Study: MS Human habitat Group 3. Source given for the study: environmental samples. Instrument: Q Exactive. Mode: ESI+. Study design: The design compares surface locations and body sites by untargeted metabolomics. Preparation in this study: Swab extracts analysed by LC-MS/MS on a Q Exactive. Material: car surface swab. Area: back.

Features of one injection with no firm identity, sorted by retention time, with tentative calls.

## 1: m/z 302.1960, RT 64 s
Mz 81.071, I 0.124 / Mz 86.098, I 0.116 / Mz 102.092, I 1.000, id C5H12NO+ /
Mz 114.093, I 0.119 / Mz 123.044, I 0.296, id C7H7O2+ / Mz 123.117, I 0.292, id C9H15+ /
Mz 137.060, I 0.323, id C8H9O2+ / Mz 139.041, I 0.166 / Mz 147.044, I 0.250, id C9H7O2+ /
Mz 151.039, I 0.846, id C8H7O3+ / Mz 163.041, I 0.115 / Mz 165.055, I 0.167, id C9H9O3+ /
Mz 181.049, I 0.125 / Mz 302.196, I 0.872, id precursor
-> [M+H]+ of C15H27NO5; best candidate, uncertain: CC1(C)CC(OC(=O)CCC(=O)O)CC(C)(C)N1CCO. (p = 0.68).
Structure candidates for C15H27NO5 [M+H]+, most likely first: 0.68 CC1(C)CC(OC(=O)CCC(=O)O)CC(C)(C)N1CCO; 0.32 something else

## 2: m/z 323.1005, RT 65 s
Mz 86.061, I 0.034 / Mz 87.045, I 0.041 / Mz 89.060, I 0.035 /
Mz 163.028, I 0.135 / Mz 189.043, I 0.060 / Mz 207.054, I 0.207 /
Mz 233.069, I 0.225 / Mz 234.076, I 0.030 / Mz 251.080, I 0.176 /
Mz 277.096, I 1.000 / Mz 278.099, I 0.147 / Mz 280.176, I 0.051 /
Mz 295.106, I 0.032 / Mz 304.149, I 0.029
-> Reads as metal adduct ion. (p = 0.51)

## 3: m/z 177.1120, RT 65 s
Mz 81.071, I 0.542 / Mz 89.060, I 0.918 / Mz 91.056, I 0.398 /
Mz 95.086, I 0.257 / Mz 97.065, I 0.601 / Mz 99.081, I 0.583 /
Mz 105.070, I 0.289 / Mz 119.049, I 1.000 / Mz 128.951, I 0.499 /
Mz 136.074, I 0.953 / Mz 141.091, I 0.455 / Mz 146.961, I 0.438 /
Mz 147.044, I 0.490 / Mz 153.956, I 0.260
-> Best ion formula, uncertain: C8H17O4+.

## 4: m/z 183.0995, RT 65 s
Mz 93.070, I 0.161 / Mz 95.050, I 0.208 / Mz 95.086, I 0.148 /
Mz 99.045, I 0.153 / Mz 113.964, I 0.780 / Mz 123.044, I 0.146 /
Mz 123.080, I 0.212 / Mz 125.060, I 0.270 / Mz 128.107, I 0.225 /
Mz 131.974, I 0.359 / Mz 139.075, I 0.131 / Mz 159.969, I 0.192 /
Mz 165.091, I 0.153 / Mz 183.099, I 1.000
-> By mass alone: 123.044 C7H7O2+.

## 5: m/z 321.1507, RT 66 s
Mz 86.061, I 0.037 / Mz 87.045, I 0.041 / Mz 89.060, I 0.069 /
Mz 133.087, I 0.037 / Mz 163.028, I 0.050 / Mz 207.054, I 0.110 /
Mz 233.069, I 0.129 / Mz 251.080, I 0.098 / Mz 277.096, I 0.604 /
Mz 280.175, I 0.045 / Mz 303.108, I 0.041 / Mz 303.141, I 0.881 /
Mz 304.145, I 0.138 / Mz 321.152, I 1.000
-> Mass differences fit H2O to 303.141. By mass alone: 89.060 C4H9O2+.

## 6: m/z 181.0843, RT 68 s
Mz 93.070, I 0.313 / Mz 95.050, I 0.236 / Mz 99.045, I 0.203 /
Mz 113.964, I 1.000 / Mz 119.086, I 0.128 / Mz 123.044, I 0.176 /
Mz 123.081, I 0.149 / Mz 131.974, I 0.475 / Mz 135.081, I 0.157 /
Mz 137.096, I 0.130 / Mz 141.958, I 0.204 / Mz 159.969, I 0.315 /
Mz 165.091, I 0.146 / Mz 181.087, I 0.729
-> Best ion formula, uncertain: C10H13O3+.

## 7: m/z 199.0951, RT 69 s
Mz 93.070, I 0.301, id C7H9+ / Mz 95.050, I 0.639, id C6H7O+ / Mz 109.065, I 0.243, id C7H9O+ (loss of C3H6O3) /
Mz 111.081, I 0.201, id C7H11O+ (loss of C3H4O3) / Mz 123.044, I 0.252, id C7H7O2+ (loss of C3H8O2) / Mz 135.080, I 0.325, id C9H11O+ (loss of CH2O2 + H2O) /
Mz 139.075, I 0.201, id C8H11O2+ (loss of C2H4O2) / Mz 140.047, I 1.000, id C7H8O3+• / Mz 142.086, I 0.200 /
Mz 153.091, I 0.298, id C9H13O2+ (loss of CH2O2) / Mz 155.070, I 0.386, id C8H11O3+ (loss of C2H4O) / Mz 163.075, I 0.207, id C10H11O2+ (loss of 2 H2O) /
Mz 181.086, I 0.307, id C10H13O3+ (loss of H2O) / Mz 199.094, I 0.361, id precursor
-> C10H15O4+; most likely C10H14O4 as [M+H]+. No structure assigned. A better scan would help confirm this. (p = 0.83)

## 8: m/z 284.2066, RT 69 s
Mz 87.045, I 0.119, id C4H7O2+ / Mz 89.060, I 0.577, id C4H9O2+ / Mz 90.064, I 0.038 /
Mz 103.039, I 0.036 / Mz 131.070, I 0.024 / Mz 133.086, I 0.520 /
Mz 134.089, I 0.042 / Mz 151.096, I 0.052, id C6H15O4+ / Mz 177.112, I 0.083 /
Mz 195.123, I 0.041, id C8H19O5+ (loss of C4H11NO) / Mz 219.122, I 0.024 / Mz 239.149, I 1.000, id C10H23O6+ (loss of C2H7N) /
Mz 240.152, I 0.145 / Mz 284.208, I 0.023, id precursor
-> [M+NH4]+ of C12H26O6; best candidate, uncertain: 3,6,9,12,15-Pentaoxaheptadecan-1-ol, CCOCCOCCOCCOCCOCCO. Class: Organooxygen compounds. (p = 0.55).
Structure candidates for C12H26O6 [M+NH4]+, most likely first: 0.55 3,6,9,12,15-Pentaoxaheptadecan-1-ol, CCOCCOCCOCCOCCOCCO; 0.45 something else

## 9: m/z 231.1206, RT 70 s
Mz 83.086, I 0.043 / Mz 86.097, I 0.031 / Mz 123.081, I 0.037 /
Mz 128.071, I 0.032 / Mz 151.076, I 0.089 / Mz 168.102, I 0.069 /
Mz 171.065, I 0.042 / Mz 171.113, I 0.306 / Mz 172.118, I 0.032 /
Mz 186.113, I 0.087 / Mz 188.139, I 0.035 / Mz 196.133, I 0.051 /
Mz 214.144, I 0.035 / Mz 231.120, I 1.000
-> By mass alone: 86.097 C5H12N+.

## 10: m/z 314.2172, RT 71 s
Mz 87.045, I 1.000, id C4H7O2+ / Mz 89.060, I 0.092, id C4H9O2+ / Mz 99.045, I 0.037 /
Mz 131.070, I 0.177, id C6H11O3+ / Mz 133.086, I 0.047 / Mz 149.060, I 0.207, id C9H9O2+ /
Mz 159.065, I 0.112, id C7H11O4+ / Mz 175.096, I 0.145 / Mz 176.092, I 0.143 /
Mz 195.123, I 0.058, id C8H19O5+ / Mz 207.123, I 0.067 / Mz 216.123, I 0.524, id C10H18NO4+ (loss of C3H14O3) /
Mz 219.123, I 0.273, id C10H19O5+ (loss of C3H13NO2) / Mz 237.133, I 0.141, id C10H21O6+ (loss of C3H11NO)
-> Best ion formula, uncertain: C13H32NO7+. The call may need more than this one scan. (p = 0.68)

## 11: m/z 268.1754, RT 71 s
Mz 87.045, I 0.261, id C4H7O2+ / Mz 89.060, I 0.605, id C4H9O2+ / Mz 103.039, I 1.000, id C4H7O3+ /
Mz 103.077, I 0.070 / Mz 107.072, I 0.053 / Mz 121.086, I 0.297, id C5H13O3+ /
Mz 131.071, I 0.280, id C6H11O3+ / Mz 133.086, I 0.614 / Mz 147.065, I 0.158, id C6H11O4+ /
Mz 151.098, I 0.072 / Mz 195.125, I 0.064 / Mz 207.123, I 0.470, id C9H19O5+ (loss of C2H7NO) /
Mz 235.118, I 0.243 / Mz 253.128, I 0.651
-> C11H26NO6+; most likely C11H22O6 as [M+NH4]+. No structure assigned. (p = 0.78)

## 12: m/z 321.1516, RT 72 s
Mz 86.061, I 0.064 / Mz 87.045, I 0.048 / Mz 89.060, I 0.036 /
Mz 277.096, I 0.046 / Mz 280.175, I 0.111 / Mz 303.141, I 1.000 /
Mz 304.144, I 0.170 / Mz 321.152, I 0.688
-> Mass differences fit H2O to 303.141. By mass alone: 86.061 C4H8NO+. Candidate ion formulas, none certain: C18H25O3S+, score 0.35.

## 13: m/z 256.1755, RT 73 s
Mz 81.071, I 0.044 / Mz 89.060, I 1.000, id C4H9O2+ / Mz 90.064, I 0.056 /
Mz 99.045, I 0.052, id C5H7O2+ / Mz 109.066, I 0.051 / Mz 111.045, I 0.044 /
Mz 111.081, I 0.070, id C7H11O+ / Mz 133.086, I 0.693 / Mz 134.089, I 0.059 /
Mz 151.096, I 0.063, id C6H15O4+ / Mz 177.112, I 0.100, id C8H17O4+ (loss of C2H9NO2) / Mz 221.085, I 0.049 /
Mz 239.149, I 0.769, id C10H23O6+ (loss of NH3) / Mz 240.156, I 0.110
-> Likely pentaethylene glycol, OCCOCCOCCOCCOCCO (C10H22O6, [M+NH4]+). Class: Organooxygen compounds. (p = 0.87).
Structure candidates for C10H22O6 [M+NH4]+, most likely first: 0.87 pentaethylene glycol, OCCOCCOCCOCCOCCO; 0.13 something else

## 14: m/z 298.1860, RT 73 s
Mz 86.098, I 0.064 / Mz 87.045, I 1.000, id C4H7O2+ / Mz 89.060, I 0.419, id C4H9O2+ /
Mz 103.039, I 0.273, id C4H7O3+ / Mz 113.060, I 0.118, id C6H9O2+ / Mz 131.071, I 0.187, id C6H11O3+ /
Mz 133.086, I 0.320 / Mz 175.097, I 0.117 / Mz 207.123, I 0.121, id C9H19O5+ (loss of C3H9NO2) /
Mz 219.126, I 0.131 / Mz 235.121, I 0.068 / Mz 237.133, I 0.089, id C10H21O6+ (loss of C2H7NO) /
Mz 253.128, I 0.231, id C10H21O7+ (loss of C2H7N) / Mz 283.180, I 0.078
-> C12H28NO7+; most likely C12H24O7 as [M+NH4]+. No structure assigned. (p = 0.79)

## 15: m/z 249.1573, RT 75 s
Mz 81.071, I 0.018 / Mz 83.050, I 0.016 / Mz 87.045, I 0.021 /
Mz 89.061, I 0.020 / Mz 98.097, I 0.176, id C6H12N+ / Mz 99.045, I 0.018 /
Mz 101.061, I 0.023 / Mz 109.066, I 0.014 / Mz 111.082, I 0.014 /
Mz 113.061, I 0.008 / Mz 116.107, I 0.290, id C6H14NO+ / Mz 125.098, I 0.008 /
Mz 145.051, I 0.013 / Mz 249.157, I 1.000, id precursor
-> Best ion formula, uncertain: C12H22N2NaO2+. (p = 0.51)
